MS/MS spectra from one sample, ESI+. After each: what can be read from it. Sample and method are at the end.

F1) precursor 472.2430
68.891	4
145.101	5	C11H13+
179.814	4
180.102	100	C10H14NO2+
283.727	6
303.169	16	C17H23N2O3+ loss of C8H11NO3
317.112	5	C16H17N2O5+ loss of C9H17NO
347.158	31	C18H23N2O5+ loss of C7H11NO
Annotation: Ion formula probably C25H34N3O6+. This ion alone may not settle the call. Elutes at 3.8 min.

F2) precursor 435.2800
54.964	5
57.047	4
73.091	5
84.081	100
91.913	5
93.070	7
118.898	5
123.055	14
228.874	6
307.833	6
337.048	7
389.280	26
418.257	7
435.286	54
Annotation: Ranked ion formulas (unconfirmed): C19H39N4O7+ 0.51. Assuming C19H39N4O7+: main product ions: 123.055 C6H7N2O+, 93.070 C7H9+, 84.081 C5H10N+. Elutes at 3.8 min.

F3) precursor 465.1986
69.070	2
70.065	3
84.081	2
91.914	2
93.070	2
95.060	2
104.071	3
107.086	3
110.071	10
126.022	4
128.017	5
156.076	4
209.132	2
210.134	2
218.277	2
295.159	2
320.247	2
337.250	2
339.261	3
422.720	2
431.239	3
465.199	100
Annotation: Ion formula C24H30N2NaO6+; adduct and structure open. This ion alone may not settle the call. Elutes at 3.6 min.

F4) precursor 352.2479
84.081	2	C5H10N+
195.916	2
205.939	1
208.007	1
272.200	3	C18H26NO+ loss of C2H8O3
290.212	14	C18H28NO2+ loss of C2H6O2
352.248	100	precursor
Annotation: Ion formula probably C20H34NO4+. Elutes at 3.7 min.
Ranked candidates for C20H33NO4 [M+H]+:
CCCC(=NOCC)C1=C(O)CC2(CCCCCCCCC2)OC1=O, p=4%
CCc1ccccc1OCCN1CCC(O)C(CO)(CCCOC)C1, p=4%
CCCCCC(O)C=CC1C(O)CC2N=C(CCCCC(=O)O)CC21, p=3%
other, p=89%

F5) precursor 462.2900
51.994	6
56.050	8	C3H6N+
78.915	7
102.055	8	C4H8NO2+
104.053	40	C4H10NS+
133.031	53	C5H9O2S+
136.062	7
150.058	100	C5H12NO2S+
241.158	7	C17H21O+
337.248	9
445.781	7
Annotation: Ion formula probably C23H44NO6S+. Elutes at 3.6 min.

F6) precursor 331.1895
81.070	10	C6H9+
84.081	3
95.086	13	C7H11+
109.065	4
173.097	4
187.112	7	C13H15O+ loss of C7H12O3
197.097	5
209.133	12	C16H17+ loss of C4H10O4
211.111	51	C15H15O+ loss of C5H12O3
211.148	4
212.116	3
225.129	4
249.165	7
254.164	4
267.174	100	C19H23O+ loss of CH2O2 + H2O
268.177	5
285.184	47	C19H25O2+ loss of CH2O2
286.188	4
295.170	4	C20H23O2+ loss of 2 H2O
313.181	4
315.160	4
331.189	23	precursor
Annotation: [M+H]+ of C20H26O4; a weak lead is 15-Hydroxy-7-oxodehydroabietic acid, CC(C)(O)c1ccc2c(c1)C(=O)CC1C(C)(C(=O)O)CCCC21C or something close to it. Elutes at 3.8 min.
Ranked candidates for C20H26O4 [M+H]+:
15-Hydroxy-7-oxodehydroabietic acid, CC(C)(O)c1ccc2c(c1)C(=O)CC1C(C)(C(=O)O)CCCC21C, p=24%
C=C(CO)c1ccc2c(c1)C(O)CC1C(C)(C(=O)O)CCCC21C, p=12%
other, p=64%

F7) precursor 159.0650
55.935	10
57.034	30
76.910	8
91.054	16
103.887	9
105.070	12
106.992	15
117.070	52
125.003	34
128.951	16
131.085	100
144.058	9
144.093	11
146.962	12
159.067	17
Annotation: Ion formula probably C7H11O4+. A better scan would help confirm this. Elutes at 3.7 min.

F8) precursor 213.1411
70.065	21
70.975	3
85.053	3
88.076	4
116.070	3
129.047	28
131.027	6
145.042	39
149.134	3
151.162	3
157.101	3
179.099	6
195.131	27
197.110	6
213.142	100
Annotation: Mass differences fit H2O to 195.131. By mass alone: 70.065 C4H8N+. Possible markers: 70.065 (proline immonium). Elutes at 3.6 min.

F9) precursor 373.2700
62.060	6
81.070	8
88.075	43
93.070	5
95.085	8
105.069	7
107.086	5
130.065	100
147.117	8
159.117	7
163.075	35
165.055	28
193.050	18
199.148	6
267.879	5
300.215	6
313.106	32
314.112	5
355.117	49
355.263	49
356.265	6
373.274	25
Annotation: By mass alone: 159.117 C12H15+, 147.117 C11H15+, 130.065 C9H8N+, 107.086 C8H11+, 105.069 C8H9+, 95.085 C7H11+, 93.070 C7H9+, 88.075 C4H10NO+, 81.070 C6H9+, 62.060 C2H8NO+. Possible markers: 130.065 (indole methylene). Elutes at 3.8 min.

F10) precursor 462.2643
81.070	11	C6H9+
105.070	11	C8H9+
107.086	11	C8H11+
119.085	10	C9H11+
126.022	100	C2H8NO3S+
145.101	10	C11H13+
157.101	10	C12H13+
159.117	20	C12H15+
161.132	9	C12H17+
185.132	11	C14H17+
199.148	25	C15H19+
208.064	25	C7H14NO4S+
209.132	38	C16H17+
211.148	11	C16H19+
213.164	18	C16H21+
225.163	9	C17H21+
227.143	34	C16H19O+
227.178	17	C17H23+
241.195	12	C18H25+
319.241	45	C24H31+ loss of C2H9NO4S
337.252	76	C24H33O+ loss of C2H7NO3S
462.266	71	precursor
Annotation: Ion formula probably C26H40NO4S+. Elutes at 3.6 min.

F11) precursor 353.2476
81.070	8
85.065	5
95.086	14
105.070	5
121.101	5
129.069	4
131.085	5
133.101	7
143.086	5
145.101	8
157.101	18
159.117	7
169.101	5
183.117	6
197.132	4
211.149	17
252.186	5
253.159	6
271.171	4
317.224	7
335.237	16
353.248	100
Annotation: Mass differences fit H2O to 335.237. By mass alone: 169.101 C13H13+, 159.117 C12H15+, 157.101 C12H13+, 145.101 C11H13+, 143.086 C11H11+, 133.101 C10H13+, 131.085 C10H11+, 129.069 C10H9+, 121.101 C9H13+, 105.070 C8H9+, 95.086 C7H11+, 85.065 C5H9O+, 81.070 C6H9+. Elutes at 3.7 min.

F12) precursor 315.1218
105.070	6	C8H9+
107.049	23	C7H7O+
121.065	3
123.044	13	C7H7O2+ loss of C11H12O3
133.065	100	C9H9O+ loss of C9H10O4
134.068	5
145.065	5	C10H9O+ loss of C8H10O4
149.059	24	C9H9O2+ loss of C9H10O3
161.059	3
165.054	9	C9H9O3+ loss of C9H10O2
203.069	2
251.106	3
261.090	3
264.077	2
279.101	14	C18H15O3+ loss of 2 H2O
297.076	3
297.111	21	C18H17O4+ loss of H2O
298.114	2
315.121	5	precursor
Annotation: [M+H]+ of C18H18O5; a weak lead is 6-Hydroxyenterolactone, O=C1OCC(Cc2cccc(O)c2)C1Cc1cc(O)ccc1O or something close to it. Elutes at 3.6 min.
Ranked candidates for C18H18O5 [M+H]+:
5-Hydroxyenterolactone, O=C1OCC(Cc2cccc(O)c2)C1Cc1cc(O)cc(O)c1, p=26%
4'-Hydroxyenterolactone, O=C1OCC(Cc2ccc(O)c(O)c2)C1Cc1cccc(O)c1, p=10%
4-Hydroxyenterolactone, O=C1OCC(Cc2cccc(O)c2)C1Cc1ccc(O)c(O)c1, p=8%
6'-Hydroxyenterolactone, O=C1OCC(Cc2cc(O)ccc2O)C1Cc1cccc(O)c1, p=4%
6-Hydroxyenterolactone, O=C1OCC(Cc2cccc(O)c2)C1Cc1cc(O)ccc1O, p=4%
other, p=48%

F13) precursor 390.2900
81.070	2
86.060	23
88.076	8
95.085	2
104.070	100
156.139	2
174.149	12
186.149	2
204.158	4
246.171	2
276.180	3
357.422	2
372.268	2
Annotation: By mass alone: 174.149 C9H20NO2+, 104.070 C4H10NO2+, 88.076 C4H10NO+, 86.060 C4H8NO+. Elutes at 3.6 min.

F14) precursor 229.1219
81.070	7	C6H9+ loss of C9H8O2
95.096	6
186.044	30
211.112	53	C15H15O+ loss of H2O
229.122	100	precursor
Annotation: Ion formula C15H17O2+; adduct and structure open. Elutes at 3.6 min.
Ranked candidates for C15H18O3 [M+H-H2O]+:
Irofulven, CC1=C(CO)C2=C(C)C3(CC3)C(C)(O)C(=O)C2=C1, p=26%
other, p=74%

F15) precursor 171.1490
55.055	37	C4H7+ loss of C5H12N2O
56.965	28
64.942	3
71.952	9
72.045	77	C3H6NO+ loss of C6H13N
79.054	7	C6H7+ loss of C3H12N2O
81.070	5	C6H9+ loss of C3H10N2O
83.086	31	C6H11+ loss of C3H8N2O
89.071	90	C3H9N2O+ loss of C6H10
93.070	5	C7H9+ loss of C2H10N2O
97.101	21	C7H13+ loss of C2H6N2O
107.085	6	C8H11+ loss of CH8N2O
108.065	5
125.096	6	C8H13O+ loss of CH6N2
129.069	15
130.966	9
143.085	21
148.977	33
156.094	14
171.149	100	precursor
Annotation: Likely formula C9H18N2O ([M+H]+, ion C9H19N2O+). Elutes at 3.7 min.
Ranked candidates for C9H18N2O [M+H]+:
3-Cyclohexyl-1,1-dimethylurea, CN(C)C(=O)NC1CCCCC1, p=20%
other, p=80%

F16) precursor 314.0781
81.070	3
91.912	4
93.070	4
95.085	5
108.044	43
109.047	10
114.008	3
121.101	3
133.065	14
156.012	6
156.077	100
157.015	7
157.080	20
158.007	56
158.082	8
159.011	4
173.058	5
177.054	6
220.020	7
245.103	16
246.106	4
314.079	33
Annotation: By mass alone: 156.077 C6H10N3O2+, 108.044 C6H6NO+, 95.085 C7H11+. Elutes at 3.7 min.

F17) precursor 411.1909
72.081	4
89.107	4
112.076	3
145.028	21	C9H5O2+
147.044	38	C9H7O2+ coumaroyl acylium
177.054	100	C10H9O3+ feruloyl acylium
178.058	5
218.118	8	C13H16NO2+ (piece *CCCCNC(=O)C=Cc1ccc(O)cc1)
235.144	27	C13H19N2O2+ (piece *NCCCCNC(=O)C=Cc1ccc(O)cc1)
265.154	16	C14H21N2O3+ loss of C9H6O2
394.310	26
Annotation: [M+H]+ of C23H26N2O5, probably COc1cc(C=CC(=O)NCCCCNC(=O)C=Cc2ccc(O)cc2)ccc1O. Elutes at 3.7 min.
Ranked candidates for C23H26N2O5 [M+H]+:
COc1cc(C=CC(=O)NCCCCNC(=O)C=Cc2ccc(O)cc2)ccc1O, p=72%
Coumaroyl feruloylputrescine, COc1cc(C=CC(=O)N(CCCCN)C(=O)C=Cc2ccc(O)cc2)ccc1O, p=4%
other, p=24%

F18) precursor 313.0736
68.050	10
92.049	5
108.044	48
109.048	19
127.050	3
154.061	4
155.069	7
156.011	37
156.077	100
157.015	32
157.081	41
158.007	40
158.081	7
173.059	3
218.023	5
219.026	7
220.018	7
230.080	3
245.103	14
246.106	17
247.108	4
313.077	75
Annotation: By mass alone: 156.077 C6H10N3O2+, 108.044 C6H6NO+, 92.049 C6H6N+, 68.050 C4H6N+. Elutes at 3.6 min.

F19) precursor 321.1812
55.055	15	C4H7+
69.070	8	C5H9+
79.054	10	C6H7+
81.070	8	C6H9+
83.085	11	C6H11+
91.913	9
93.070	10	C7H9+
95.086	11	C7H11+
108.081	58	C7H10N+
125.043	8
126.091	35	C7H12NO+ loss of C10H13NO3
136.075	18	C8H10NO+ loss of C9H15NO3
147.877	9
150.091	100	C9H12NO+ loss of C8H13NO3
168.102	96	C9H14NO2+ loss of C8H11NO2
178.086	67	C10H12NO2+ loss of C7H13NO2
196.096	19	C10H14NO3+ loss of C7H11NO
212.865	9
261.149	37	C16H21O3+ loss of CH4N2O
275.176	38	C16H23N2O2+ loss of CH2O2
303.170	33	C17H23N2O3+ loss of H2O
Annotation: Likely formula C17H24N2O4 ([M+H]+, ion C17H25N2O4+). Elutes at 3.7 min.

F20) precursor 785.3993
70.065	8	C4H8N+
84.081	29	C5H10N+
104.849	6
132.084	100	C6H14NS+
177.823	6
213.124	10
260.918	6
288.137	23
294.815	7
368.796	6
387.206	26
505.317	8
699.340	7
Annotation: Likely formula C38H56N8O8S ([M+H]+, ion C38H57N8O8S+). Elutes at 3.6 min.
Ranked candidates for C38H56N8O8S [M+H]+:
CSCCC(C(=O)NC(CCC(N)=O)C(=O)NC(C(=O)NC(Cc1c[nH]c2ccccc12)C(=O)N1CCCC1C(=O)N1CCCC1C(=O)O)C(C)C)N(C)C (in silico), p=10%
other, p=90%

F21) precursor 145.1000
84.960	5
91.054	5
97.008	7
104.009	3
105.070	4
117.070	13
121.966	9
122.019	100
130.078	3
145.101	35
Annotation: Mass differences fit C2H4 to 117.070. By mass alone: 117.070 C9H9+, 91.054 C7H7+. Elutes at 3.5 min.

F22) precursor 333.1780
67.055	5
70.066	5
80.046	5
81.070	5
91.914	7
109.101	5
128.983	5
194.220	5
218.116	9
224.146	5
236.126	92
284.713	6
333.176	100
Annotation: By mass alone: 109.101 C8H13+, 70.066 C4H8N+. Elutes at 3.6 min.

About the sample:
Sample origin: Mus musculus
Acquired on: Q Exactive
Study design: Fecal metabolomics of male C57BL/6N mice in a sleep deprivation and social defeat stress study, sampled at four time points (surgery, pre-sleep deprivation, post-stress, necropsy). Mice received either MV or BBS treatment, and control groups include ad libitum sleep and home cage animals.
Strain: C57BL/6N
Time: pre sleep deprivation
Treatment: MV
Method: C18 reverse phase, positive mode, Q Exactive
Extract: methanol-water (1:1)
Sleep: ad libitum
Latitude and longitude as deposited: 42.06 N, 87.67 W
Material: stool
Data set: ONR Primary - Stool
